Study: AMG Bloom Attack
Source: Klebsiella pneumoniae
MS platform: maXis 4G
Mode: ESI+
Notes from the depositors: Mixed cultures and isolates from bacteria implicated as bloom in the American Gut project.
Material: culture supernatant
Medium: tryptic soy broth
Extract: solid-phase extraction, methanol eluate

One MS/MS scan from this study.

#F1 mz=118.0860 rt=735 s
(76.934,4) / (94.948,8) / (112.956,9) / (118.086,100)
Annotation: Likely inorganic or metal-containing ion.
